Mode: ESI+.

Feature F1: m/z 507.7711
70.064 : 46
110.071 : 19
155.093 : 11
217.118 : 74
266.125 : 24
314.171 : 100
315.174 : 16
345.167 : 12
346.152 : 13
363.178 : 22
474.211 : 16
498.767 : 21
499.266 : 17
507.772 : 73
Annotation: By mass alone: 70.064 C4H8N+. Observed at 194 s.

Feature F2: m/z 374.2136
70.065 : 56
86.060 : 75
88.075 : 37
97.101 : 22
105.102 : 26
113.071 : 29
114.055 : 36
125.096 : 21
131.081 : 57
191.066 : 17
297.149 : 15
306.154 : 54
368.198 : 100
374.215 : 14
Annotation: By mass alone: 114.055 C5H8NO2+, 113.071 C5H9N2O+, 105.102 C4H13N2O+, 97.101 C7H13+, 88.075 C4H10NO+, 86.060 C4H8NO+, 70.065 C4H8N+. Observed at 202 s.

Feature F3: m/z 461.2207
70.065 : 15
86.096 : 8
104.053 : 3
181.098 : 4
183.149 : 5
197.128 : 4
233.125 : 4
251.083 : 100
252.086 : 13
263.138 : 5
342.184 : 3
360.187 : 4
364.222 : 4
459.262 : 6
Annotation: By mass alone: 86.096 C5H12N+, 70.065 C4H8N+. Observed at 174 s.

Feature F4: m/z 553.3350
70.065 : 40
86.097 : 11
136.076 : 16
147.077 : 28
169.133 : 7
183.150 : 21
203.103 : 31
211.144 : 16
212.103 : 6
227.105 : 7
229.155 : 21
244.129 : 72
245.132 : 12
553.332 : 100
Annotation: Tentatively CC(C)CC(N)C(=O)N1CCCC1C(=O)NC(C(=O)N1CCCC1C(=O)NC(CCC(N)=O)C(=O)O)C(C)C or a related isomer (C26H44N6O7, [M+H]+). Confidence 0.51. Observed at 74 s.
Possible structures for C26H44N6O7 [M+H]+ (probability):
CC(C)CC(N)C(=O)N1CCCC1C(=O)NC(C(=O)N1CCCC1C(=O)NC(CCC(N)=O)C(=O)O)C(C)C, p=51%
none of these, p=49%
Peaks:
m/z 553.332 precursor
m/z 244.129 C10H18N3O4+
m/z 229.155 C11H21N2O3+
m/z 212.103 C9H14N3O3+
m/z 169.133 C9H17N2O+
m/z 147.077 C5H11N2O3+
m/z 136.076 C8H10NO+
m/z 86.097 C5H12N+
m/z 70.065 C4H8N+

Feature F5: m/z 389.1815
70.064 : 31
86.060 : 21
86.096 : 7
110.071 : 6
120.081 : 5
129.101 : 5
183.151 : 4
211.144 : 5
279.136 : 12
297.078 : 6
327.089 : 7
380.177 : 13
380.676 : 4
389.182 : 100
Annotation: By mass alone: 86.096 C5H12N+, 86.060 C4H8NO+, 70.064 C4H8N+. Observed at 201 s.

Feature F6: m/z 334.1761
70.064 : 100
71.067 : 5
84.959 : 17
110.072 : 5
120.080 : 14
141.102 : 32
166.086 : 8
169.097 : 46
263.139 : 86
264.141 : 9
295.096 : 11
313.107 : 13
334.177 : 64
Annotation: [M+H]+ of C17H23N3O4; probably Ala-Pro-Phe, CC(N)C(=O)N1CCCC1C(=O)NC(Cc1ccccc1)C(=O)O or a near isomer. Likely class: Polypeptides. Confidence 0.73. Observed at 166 s.
Possible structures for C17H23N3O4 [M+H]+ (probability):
Ala-Pro-Phe, CC(N)C(=O)N1CCCC1C(=O)NC(Cc1ccccc1)C(=O)O, p=73%
none of these, p=27%
Peaks:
m/z 334.177 precursor
m/z 263.139 C14H19N2O3+ (loss of C3H5NO)
m/z 169.097 C8H13N2O2+
m/z 166.086 C9H12NO2+
m/z 141.102 C7H13N2O+
m/z 110.072 C5H8N3+
m/z 70.064 C4H8N+

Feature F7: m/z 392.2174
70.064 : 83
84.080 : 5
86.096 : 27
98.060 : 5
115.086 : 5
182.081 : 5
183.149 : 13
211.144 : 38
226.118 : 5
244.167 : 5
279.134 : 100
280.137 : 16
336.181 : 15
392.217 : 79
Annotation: Tentatively Ile-Pro-Tyr, CCC(C)C(N)C(=O)N1CCCC1C(=O)NC(Cc1ccc(O)cc1)C(=O)O or a related isomer (C20H29N3O5, [M+H]+). Likely class: Carboxylic acids and derivatives. Confidence 0.53. Observed at 205 s.
Possible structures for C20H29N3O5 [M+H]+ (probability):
Ile-Pro-Tyr, CCC(C)C(N)C(=O)N1CCCC1C(=O)NC(Cc1ccc(O)cc1)C(=O)O, p=29%
Leu-Pro-Tyr, CC(C)CC(N)C(=O)N1CCCC1C(=O)NC(Cc1ccc(O)cc1)C(=O)O, p=15%
none of these, p=56%
Peaks:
m/z 392.217 precursor
m/z 336.181 C18H26NO5+ (loss of C2H4N2)
m/z 279.134 C14H19N2O4+
m/z 226.118 C10H16N3O3+
m/z 182.081 C9H12NO3+
m/z 115.086 C5H11N2O+
m/z 98.060 C5H8NO+
m/z 86.096 C5H12N+
m/z 84.080 C5H10N+
m/z 70.064 C4H8N+

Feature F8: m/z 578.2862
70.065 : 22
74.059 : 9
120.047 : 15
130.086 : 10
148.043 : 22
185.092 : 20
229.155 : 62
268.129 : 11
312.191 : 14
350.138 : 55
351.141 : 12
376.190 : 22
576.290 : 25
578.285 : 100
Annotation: Likely formula C24H43N5O9S ([M+H]+, ion C24H44N5O9S+). Confidence 0.80. Observed at 133 s.
Peaks:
m/z 578.285 precursor
m/z 350.138 C13H24N3O6S+
m/z 312.191 C15H26N3O4+
m/z 268.129 C12H18N3O4+
m/z 229.155 C11H21N2O3+
m/z 185.092 C8H13N2O3+
m/z 148.043 C5H10NO2S+
m/z 130.086 C6H12NO2+
m/z 120.047 C4H10NOS+
m/z 74.059 C3H8NO+
m/z 70.065 C4H8N+

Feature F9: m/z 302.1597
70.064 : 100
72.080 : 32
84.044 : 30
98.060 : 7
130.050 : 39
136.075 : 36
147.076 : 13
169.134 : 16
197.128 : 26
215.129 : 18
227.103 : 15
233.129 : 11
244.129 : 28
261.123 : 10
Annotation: By mass alone: 130.050 C5H8NO3+, 72.080 C4H10N+, 70.064 C4H8N+. Observed at 187 s.

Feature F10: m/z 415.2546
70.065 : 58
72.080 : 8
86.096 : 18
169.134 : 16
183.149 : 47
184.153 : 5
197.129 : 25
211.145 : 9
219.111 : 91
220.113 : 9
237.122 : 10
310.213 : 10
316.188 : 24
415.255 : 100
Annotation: Likely formula C19H34N4O6 ([M+H]+, ion C19H35N4O6+). Likely class: Polypeptides. This scan alone may not settle the call. Confidence 0.84. Observed at 82 s.
Possible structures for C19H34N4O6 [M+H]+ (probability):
CC(C)CC(NC(=O)C1CCCN1C(=O)C(N)C(C)C)C(=O)NC(CO)C(=O)O (in silico), p=7%
CCC(C)C(NC(=O)C1CCCN1C(=O)C(N)C(C)C)C(=O)NC(CO)C(=O)O (in silico), p=5%
none of these, p=88%
Peaks:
m/z 415.255 precursor
m/z 316.188 C14H26N3O5+ (loss of C5H9NO)
m/z 310.213 C16H28N3O3+
m/z 237.122 C12H17N2O3+
m/z 219.111 C12H15N2O2+
m/z 197.129 C10H17N2O2+
m/z 169.134 C9H17N2O+
m/z 86.096 C5H12N+
m/z 72.080 C4H10N+
m/z 70.065 C4H8N+

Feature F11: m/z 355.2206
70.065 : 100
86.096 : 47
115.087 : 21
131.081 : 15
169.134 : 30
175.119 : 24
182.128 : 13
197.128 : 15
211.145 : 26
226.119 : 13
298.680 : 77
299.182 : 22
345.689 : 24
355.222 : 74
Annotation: By mass alone: 115.087 C5H11N2O+, 86.096 C5H12N+, 70.065 C4H8N+. Observed at 187 s.

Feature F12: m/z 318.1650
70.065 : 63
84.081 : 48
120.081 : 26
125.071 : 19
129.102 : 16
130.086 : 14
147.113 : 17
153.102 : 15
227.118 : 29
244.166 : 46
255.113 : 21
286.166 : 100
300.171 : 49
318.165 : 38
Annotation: Neutral losses: C2H2O3 to 244.166. By mass alone: 84.081 C5H10N+, 70.065 C4H8N+. Observed at 97 s.

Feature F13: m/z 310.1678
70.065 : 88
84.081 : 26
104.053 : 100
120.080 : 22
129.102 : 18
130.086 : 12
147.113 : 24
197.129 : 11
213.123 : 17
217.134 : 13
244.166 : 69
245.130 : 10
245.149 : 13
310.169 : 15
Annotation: By mass alone: 84.081 C5H10N+, 70.065 C4H8N+. Observed at 62 s.

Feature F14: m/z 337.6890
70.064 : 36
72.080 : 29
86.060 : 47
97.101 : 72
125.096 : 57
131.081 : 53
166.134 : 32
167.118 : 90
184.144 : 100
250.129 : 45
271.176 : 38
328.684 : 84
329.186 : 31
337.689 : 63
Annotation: By mass alone: 97.101 C7H13+, 86.060 C4H8NO+, 72.080 C4H10N+, 70.064 C4H8N+. Observed at 188 s.

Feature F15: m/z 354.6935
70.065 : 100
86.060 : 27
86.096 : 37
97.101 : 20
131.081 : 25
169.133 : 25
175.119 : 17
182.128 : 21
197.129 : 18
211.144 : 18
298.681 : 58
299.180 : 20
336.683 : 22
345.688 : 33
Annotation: Neutral losses: H2O to 336.683. By mass alone: 97.101 C7H13+, 86.096 C5H12N+, 86.060 C4H8NO+, 70.065 C4H8N+. Observed at 186 s.

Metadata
Species: Burkholderia
Instrument: impact
Preparation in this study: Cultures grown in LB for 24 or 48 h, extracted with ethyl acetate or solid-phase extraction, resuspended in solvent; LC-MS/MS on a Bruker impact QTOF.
Medium: LB
Strain: Burkholderia multivorans ATCC 17616
Extract: solid-phase extraction
Time: 48 h
Data set: Burkholderia trimethoprim LB
